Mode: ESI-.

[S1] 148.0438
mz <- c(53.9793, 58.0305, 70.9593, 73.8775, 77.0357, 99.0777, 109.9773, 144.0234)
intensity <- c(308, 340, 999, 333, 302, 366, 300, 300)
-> Best ion formula, uncertain: C5H10NO2S-. Some main peaks are unassigned, so the spectrum may be mixed.

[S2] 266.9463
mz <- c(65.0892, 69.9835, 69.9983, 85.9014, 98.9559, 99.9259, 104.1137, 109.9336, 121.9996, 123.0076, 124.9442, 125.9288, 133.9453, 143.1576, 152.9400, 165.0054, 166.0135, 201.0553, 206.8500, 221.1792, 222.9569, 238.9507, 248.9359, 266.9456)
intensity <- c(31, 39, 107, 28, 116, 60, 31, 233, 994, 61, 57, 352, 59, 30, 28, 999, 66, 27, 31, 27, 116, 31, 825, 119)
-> Precursor loses H2O to 248.9359, CO2 to 222.9569.

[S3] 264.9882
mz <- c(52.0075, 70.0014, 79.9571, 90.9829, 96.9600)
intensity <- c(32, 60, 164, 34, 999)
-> Reads as inorganic or metal-containing ion. Estimated probability 0.65.

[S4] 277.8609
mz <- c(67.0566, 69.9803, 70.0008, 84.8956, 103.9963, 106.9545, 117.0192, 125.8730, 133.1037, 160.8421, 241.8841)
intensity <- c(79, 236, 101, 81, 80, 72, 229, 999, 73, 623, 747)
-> Reads as inorganic or metal-containing ion. Estimated probability 0.80.

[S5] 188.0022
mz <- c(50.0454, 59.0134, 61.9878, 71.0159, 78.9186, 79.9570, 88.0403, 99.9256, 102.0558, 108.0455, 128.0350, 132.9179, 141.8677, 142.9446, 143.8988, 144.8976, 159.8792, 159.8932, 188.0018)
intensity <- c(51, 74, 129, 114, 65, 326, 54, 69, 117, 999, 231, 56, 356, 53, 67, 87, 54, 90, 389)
ann <- c(NA, "C2H3O2-", NA, NA, NA, NA, "C3H6NO2-", NA, NA, "C6H6NO-", "C5H6NO3-", NA, NA, NA, NA, NA, NA, NA, "precursor")
-> Best ion formula, uncertain: C6H6NO4S-. Estimated probability 0.70.

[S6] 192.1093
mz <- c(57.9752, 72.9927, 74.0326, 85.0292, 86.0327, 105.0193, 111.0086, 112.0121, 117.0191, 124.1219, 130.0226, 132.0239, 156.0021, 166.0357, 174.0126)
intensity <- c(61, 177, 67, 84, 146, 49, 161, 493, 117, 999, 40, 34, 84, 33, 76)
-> Unassigned.

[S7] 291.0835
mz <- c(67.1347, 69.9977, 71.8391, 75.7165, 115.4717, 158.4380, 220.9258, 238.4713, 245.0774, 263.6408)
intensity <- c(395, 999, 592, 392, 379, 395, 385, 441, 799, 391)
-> Best ion formula, uncertain: C10H15N2O8-. Some main peaks are unassigned, so the spectrum may be mixed.

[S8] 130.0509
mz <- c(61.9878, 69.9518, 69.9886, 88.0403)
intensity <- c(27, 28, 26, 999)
ann <- c(NA, NA, NA, "C3H6NO2-")
-> Tentatively N-acetylalanine, CC(=O)NC(C)C(=O)O or a related isomer (C5H9NO3, [M-H]-). Estimated probability 0.52.
Candidates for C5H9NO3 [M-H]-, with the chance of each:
- 41% N-acetylalanine, CC(=O)NC(C)C(=O)O
- 21% 2-(1-hydroxyethenylamino)propanoic acid, C=C(O)NC(C)C(=O)O
- 38% not listed

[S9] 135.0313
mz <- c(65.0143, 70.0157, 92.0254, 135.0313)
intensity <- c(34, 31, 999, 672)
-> Precursor loses HNCO to 92.0254. Ranked ion formulas (unconfirmed): C5H3N4O- (score 0.86, explains 75%). The first would be C5H4N4O as [M-H]-.

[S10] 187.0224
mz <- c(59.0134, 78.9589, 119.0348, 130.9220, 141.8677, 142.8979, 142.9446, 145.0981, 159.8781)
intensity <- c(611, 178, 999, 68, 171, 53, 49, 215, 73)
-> Not annotated.

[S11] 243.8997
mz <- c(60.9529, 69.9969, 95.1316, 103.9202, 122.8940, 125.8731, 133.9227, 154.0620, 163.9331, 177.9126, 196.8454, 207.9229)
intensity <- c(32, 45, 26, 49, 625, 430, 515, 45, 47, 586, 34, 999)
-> Reads as inorganic or metal-containing ion. Estimated probability 0.80.

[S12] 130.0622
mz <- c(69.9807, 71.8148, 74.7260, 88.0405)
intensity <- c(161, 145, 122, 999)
ann <- c(NA, NA, NA, "C3H6NO2-")
-> Ion C4H8N3O2-, likely [M-H]- of C4H9N3O2; structure open. Estimated probability 0.77.
Candidates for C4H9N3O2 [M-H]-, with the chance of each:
- 14% Creatine, CN(CC(=O)O)C(=N)N
- 86% not listed

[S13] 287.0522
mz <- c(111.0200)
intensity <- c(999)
ann <- c("C4H3N2O2-")
-> Ion C10H11N2O8-, likely [M-H]- of C10H12N2O8; structure open. Estimated probability 0.70.
Candidates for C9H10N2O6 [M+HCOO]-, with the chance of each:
- 14% uridine-5'-aldehyde, O=CC1OC(n2ccc(=O)[nH]c2=O)C(O)C1O
- 86% not listed

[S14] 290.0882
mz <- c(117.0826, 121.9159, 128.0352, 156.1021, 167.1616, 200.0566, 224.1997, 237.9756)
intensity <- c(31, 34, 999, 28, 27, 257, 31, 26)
ann <- c(NA, NA, "C5H6NO3-", NA, NA, "C8H10NO5-", NA, NA)
-> Tentatively N-Fructosyl pyroglutamate, O=C(O)C1CCC(=O)N1CC1(O)OC(CO)C(O)C1O or a related isomer (C11H17NO8, [M-H]-). Likely class: Carboxylic acids and derivatives. Estimated probability 0.63.
Candidates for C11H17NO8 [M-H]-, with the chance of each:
- 49% N-Fructosyl pyroglutamate, O=C(O)C1CCC(=O)N1CC1(O)OC(CO)C(O)C1O
- 5% O=C(O)C1CCC(=O)N1C1(CO)OC(CO)C(O)C1O
- 46% not listed

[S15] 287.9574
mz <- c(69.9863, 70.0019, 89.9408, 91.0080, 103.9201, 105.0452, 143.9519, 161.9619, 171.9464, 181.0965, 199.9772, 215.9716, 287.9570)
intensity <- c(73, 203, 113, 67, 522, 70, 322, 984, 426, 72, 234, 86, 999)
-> Reads as inorganic or metal-containing ion. Estimated probability 0.80.

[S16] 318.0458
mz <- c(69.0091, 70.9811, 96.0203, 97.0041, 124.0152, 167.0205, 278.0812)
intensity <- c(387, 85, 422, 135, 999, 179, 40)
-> Unassigned.

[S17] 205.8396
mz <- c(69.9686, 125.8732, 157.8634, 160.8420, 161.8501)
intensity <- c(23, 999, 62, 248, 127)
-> Reads as inorganic or metal-containing ion. Estimated probability 0.80.

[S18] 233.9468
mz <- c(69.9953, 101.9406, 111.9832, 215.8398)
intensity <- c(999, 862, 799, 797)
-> Reads as inorganic or metal-containing ion. Estimated probability 0.65.

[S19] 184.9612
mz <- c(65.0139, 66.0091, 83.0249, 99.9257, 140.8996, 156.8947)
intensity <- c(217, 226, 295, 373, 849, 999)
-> Reads as inorganic or metal-containing ion. Estimated probability 0.65.
